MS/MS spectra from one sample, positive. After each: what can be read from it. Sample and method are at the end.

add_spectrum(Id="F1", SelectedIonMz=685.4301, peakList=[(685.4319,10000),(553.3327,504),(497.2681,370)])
Best ion formula, uncertain: C42H63NaO4P+. Another ion of the same compound would help confirm this. tR 12.3 min.

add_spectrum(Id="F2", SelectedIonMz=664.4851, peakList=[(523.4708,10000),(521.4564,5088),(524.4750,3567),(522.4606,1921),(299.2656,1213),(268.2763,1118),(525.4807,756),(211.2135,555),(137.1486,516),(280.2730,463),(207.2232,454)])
Probably PE 30:0, C35H70NO8P, as [M+H]+. A better scan would help confirm this. tR 10.2 min.

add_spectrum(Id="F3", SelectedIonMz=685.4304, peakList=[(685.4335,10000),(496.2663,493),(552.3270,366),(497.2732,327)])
Best ion formula, uncertain: C42H63NaO4P+. Another ion of the same compound would help confirm this. tR 12.4 min.

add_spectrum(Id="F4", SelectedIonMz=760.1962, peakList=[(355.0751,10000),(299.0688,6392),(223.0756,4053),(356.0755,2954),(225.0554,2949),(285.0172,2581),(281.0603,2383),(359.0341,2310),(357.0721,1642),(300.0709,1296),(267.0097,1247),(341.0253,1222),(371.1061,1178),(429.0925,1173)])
Reads as siloxane background ion. A better scan would help confirm this. tR 11.8 min.

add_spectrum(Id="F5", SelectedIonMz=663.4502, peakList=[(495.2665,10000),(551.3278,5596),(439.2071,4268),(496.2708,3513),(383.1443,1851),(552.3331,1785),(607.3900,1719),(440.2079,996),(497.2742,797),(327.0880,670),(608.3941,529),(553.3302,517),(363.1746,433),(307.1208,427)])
Likely Tris(2,4-di-tert-butylphenyl)phosphate, CC(C)(C)c1ccc(OP(=O)(Oc2ccc(C(C)(C)C)cc2C(C)(C)C)Oc2ccc(C(C)(C)C)cc2C(C)(C)C)c(C(C)(C)C)c1 (C42H63O4P, [M+H]+). tR 12.3 min.
Possible structures for C42H63O4P [M+H]+ (probability): 0.84 Tris(2,4-di-tert-butylphenyl)phosphate, CC(C)(C)c1ccc(OP(=O)(Oc2ccc(C(C)(C)C)cc2C(C)(C)C)Oc2ccc(C(C)(C)C)cc2C(C)(C)C)c(C(C)(C)C)c1; 0.16 other
Peaks: 383.1443 C22H24O4P+; 439.2071 C26H32O4P+; 495.2665 C30H40O4P+; 551.3278 C34H48O4P+; 607.3900 C38H56O4P+ (loss of C4H8)

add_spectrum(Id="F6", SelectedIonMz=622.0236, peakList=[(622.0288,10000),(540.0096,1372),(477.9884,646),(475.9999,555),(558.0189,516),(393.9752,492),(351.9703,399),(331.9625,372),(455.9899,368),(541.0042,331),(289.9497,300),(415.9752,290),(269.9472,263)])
Reads as inorganic or metal-containing ion. A better scan would help confirm this. tR 10.5 min.

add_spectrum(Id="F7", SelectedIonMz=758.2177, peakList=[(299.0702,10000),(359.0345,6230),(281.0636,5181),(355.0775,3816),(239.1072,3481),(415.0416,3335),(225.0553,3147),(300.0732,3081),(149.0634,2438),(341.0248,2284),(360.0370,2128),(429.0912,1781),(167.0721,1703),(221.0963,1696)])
Reads as siloxane background ion. A better scan would help confirm this. tR 11.9 min.

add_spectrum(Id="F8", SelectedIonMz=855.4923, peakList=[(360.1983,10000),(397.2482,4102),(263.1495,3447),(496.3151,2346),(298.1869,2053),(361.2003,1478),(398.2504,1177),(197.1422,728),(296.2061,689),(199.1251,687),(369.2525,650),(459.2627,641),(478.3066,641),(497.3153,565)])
C43H67N8O10+; most likely C43H66N8O10 as [M+H]+. No structure assigned. tR 3.9 min.
Possible structures for C43H66N8O10 [M+H]+ (probability): 0.16 CC(C)C(NC(=O)C(NC(=O)C1CCCN1C(=O)C(N)C(C)O)C(C)C)C(=O)NC(C(=O)N1CCCC1C(=O)N1CCCC1C(=O)NC(Cc1ccccc1)C(=O)O)C(C)C; 0.84 other

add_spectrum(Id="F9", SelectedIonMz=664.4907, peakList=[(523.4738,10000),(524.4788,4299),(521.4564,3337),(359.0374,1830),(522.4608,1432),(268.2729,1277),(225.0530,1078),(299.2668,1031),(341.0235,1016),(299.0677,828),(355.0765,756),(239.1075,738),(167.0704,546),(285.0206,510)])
Ion formula C35H71NO8P+; adduct and structure open. A better scan would help confirm this. tR 10.7 min.
Peaks: 167.0704 C9H11O3+; 225.0530 C7H14O6P+; 523.4738 C33H63O4+

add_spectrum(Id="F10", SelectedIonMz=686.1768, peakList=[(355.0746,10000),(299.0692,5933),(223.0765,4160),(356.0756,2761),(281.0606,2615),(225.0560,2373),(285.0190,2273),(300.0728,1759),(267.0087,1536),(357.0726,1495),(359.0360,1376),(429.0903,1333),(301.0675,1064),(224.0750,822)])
Reads as siloxane background ion. A better scan would help confirm this. tR 11.4 min.

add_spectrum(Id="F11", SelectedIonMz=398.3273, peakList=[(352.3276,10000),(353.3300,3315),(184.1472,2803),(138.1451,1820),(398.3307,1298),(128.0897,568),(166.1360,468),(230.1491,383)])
Best ion formula, uncertain: C23H44NO4+. A better scan would help confirm this. tR 7.2 min.

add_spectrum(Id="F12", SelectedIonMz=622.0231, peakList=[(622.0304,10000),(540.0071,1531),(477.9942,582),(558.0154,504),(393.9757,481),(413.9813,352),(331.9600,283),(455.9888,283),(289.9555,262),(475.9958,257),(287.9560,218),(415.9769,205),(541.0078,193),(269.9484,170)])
Reads as inorganic or metal-containing ion. A better scan would help confirm this. tR 5.5 min.

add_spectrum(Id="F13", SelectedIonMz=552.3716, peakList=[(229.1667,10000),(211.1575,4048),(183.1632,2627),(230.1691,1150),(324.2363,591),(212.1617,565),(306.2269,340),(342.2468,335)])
Best ion formula, uncertain: C28H50N5O6+. A better scan would help confirm this. tR 3.8 min.
Possible structures for C28H49N5O6 [M+H]+ (probability): 0.10 CCC(C)C(N)C(=O)N1CCCC1C(=O)NC(C(=O)N1CCCC1C(=O)NC(C(=O)O)C(C)CC)C(C)CC (in silico); 0.03 CC(C)CC(N)C(=O)N1CCCC1C(=O)NC(CC(C)C)C(=O)N1CCCC1C(=O)NC(CC(C)C)C(=O)O; 0.87 other
Peaks: 211.1575 C10H19N4O+; 229.1667 C10H21N4O2+; 324.2363 C15H34NO6+

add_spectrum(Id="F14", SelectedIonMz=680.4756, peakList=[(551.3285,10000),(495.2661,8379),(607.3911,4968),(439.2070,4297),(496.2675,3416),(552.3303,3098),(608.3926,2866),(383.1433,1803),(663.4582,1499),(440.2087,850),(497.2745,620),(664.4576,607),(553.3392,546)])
Best ion formula, uncertain: C42H67NO4P+. Likely class: Organic phosphoric acids and derivatives. tR 12.4 min.
Peaks: 383.1433 C22H24O4P+; 439.2070 C26H32O4P+; 495.2661 C30H40O4P+; 551.3285 C34H48O4P+; 607.3911 C38H56O4P+ (loss of C4H11N); 608.3926 C37H55NO4P+ (loss of C5H12); 663.4582 C42H64O4P+ (loss of NH3); 664.4576 C41H63NO4P+ (loss of CH4)

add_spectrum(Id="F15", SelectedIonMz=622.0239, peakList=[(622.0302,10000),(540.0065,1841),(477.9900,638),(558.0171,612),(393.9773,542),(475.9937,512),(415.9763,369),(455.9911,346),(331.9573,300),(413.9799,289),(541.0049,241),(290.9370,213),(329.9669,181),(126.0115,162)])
Reads as inorganic or metal-containing ion. A better scan would help confirm this. tR 4.4 min.

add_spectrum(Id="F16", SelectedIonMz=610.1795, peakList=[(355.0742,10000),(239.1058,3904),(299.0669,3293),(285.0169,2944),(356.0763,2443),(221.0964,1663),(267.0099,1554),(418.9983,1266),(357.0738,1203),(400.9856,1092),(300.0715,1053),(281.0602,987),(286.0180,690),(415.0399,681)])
Reads as siloxane background ion. A better scan would help confirm this. tR 12.1 min.

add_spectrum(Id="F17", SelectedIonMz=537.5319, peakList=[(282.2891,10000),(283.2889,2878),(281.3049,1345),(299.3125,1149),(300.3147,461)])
Best ion formula, uncertain: C34H69N2O2+. tR 11.7 min.

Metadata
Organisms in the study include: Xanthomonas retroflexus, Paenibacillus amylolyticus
MS platform: microTOF LC
Study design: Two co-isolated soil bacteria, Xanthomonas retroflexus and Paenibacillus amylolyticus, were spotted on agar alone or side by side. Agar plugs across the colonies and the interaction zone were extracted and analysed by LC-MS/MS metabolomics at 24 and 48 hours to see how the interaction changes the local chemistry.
Time: 48 h
Medium: 50% tryptic soy agar
Extract: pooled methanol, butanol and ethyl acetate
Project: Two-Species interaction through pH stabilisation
Keywords: Metabolomics, Bacteria
